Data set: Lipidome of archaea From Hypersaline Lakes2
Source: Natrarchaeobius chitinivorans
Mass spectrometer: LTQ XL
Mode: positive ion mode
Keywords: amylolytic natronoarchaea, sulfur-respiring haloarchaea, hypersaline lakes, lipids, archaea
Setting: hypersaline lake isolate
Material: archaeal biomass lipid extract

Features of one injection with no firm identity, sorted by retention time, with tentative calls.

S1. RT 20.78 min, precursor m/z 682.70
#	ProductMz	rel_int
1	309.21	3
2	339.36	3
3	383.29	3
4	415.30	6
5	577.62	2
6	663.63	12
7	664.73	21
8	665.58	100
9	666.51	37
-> Likely inorganic or metal-containing ion. Estimated probability 0.65.

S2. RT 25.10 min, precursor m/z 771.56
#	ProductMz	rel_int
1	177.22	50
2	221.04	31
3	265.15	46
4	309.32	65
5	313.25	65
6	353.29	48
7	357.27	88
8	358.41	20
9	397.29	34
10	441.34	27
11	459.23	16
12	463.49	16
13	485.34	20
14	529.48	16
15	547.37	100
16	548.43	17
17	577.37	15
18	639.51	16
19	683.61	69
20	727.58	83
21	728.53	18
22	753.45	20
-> Ion formula probably C42H80N2O8P+.

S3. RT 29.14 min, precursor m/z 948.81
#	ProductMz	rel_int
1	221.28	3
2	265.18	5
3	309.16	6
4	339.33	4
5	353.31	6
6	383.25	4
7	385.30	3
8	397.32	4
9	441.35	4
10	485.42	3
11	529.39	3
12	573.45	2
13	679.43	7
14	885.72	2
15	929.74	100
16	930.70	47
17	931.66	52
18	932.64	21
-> Ion formula probably C61H106NO6+.

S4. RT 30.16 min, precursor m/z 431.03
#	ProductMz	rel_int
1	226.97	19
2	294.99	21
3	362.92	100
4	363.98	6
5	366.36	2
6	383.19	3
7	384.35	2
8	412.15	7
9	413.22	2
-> Likely inorganic or metal-containing ion. Estimated probability 0.65.

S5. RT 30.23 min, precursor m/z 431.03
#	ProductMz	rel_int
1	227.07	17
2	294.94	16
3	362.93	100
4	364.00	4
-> Likely inorganic or metal-containing ion. Estimated probability 0.65.

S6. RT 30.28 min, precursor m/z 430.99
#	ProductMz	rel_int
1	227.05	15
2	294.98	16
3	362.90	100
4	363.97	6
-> Likely inorganic or metal-containing ion. Estimated probability 0.65.

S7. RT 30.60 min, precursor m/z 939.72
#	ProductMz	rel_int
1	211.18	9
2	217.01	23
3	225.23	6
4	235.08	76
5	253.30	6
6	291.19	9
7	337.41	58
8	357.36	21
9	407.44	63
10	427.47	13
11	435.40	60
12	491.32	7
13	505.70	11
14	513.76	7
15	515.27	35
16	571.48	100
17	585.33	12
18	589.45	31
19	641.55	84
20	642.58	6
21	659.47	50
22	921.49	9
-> Ion formula probably C53H100N2O9P+. Estimated probability 0.56.

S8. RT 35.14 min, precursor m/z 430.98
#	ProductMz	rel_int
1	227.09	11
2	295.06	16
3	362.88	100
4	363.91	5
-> Likely inorganic or metal-containing ion. Estimated probability 0.65.

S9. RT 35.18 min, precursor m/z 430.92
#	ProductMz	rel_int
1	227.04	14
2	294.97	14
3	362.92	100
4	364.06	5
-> Likely inorganic or metal-containing ion. Estimated probability 0.65.

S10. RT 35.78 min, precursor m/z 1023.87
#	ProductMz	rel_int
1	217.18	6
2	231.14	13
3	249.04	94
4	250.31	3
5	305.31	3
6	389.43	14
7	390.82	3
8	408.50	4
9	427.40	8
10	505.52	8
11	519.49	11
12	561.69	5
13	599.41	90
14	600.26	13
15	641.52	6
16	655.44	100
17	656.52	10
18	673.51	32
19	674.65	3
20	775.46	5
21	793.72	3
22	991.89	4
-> Ion formula probably C69H115O5+.

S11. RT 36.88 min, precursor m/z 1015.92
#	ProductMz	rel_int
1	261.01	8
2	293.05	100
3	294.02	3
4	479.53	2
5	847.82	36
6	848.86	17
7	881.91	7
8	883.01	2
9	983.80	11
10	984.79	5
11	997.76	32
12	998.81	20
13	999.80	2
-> Ion formula probably C68H119O5+. A better scan would help confirm this.

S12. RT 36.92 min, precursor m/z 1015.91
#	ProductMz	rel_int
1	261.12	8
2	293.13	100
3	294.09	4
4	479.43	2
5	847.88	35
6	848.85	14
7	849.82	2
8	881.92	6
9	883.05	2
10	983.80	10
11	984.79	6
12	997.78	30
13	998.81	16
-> Ion formula probably C68H119O5+. A better scan would help confirm this.

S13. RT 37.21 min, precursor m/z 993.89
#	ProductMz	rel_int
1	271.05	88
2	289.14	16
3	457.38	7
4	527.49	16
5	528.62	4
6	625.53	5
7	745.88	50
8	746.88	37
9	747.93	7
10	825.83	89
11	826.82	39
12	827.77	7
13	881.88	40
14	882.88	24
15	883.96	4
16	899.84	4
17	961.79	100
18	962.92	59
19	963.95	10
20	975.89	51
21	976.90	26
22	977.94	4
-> Ion formula probably C65H117O6+.

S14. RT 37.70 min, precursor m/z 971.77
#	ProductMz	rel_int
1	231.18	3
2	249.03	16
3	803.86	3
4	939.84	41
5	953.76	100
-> Ion formula probably C61H104NaO7+. This ion alone may not settle the call. Estimated probability 0.58.

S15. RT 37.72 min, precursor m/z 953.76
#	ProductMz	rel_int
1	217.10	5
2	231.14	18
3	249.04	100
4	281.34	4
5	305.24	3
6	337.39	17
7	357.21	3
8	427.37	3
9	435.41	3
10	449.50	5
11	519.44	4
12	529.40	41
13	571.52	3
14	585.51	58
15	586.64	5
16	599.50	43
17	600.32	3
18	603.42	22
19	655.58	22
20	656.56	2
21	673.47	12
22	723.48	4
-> Ion formula probably C61H102NaO6+.
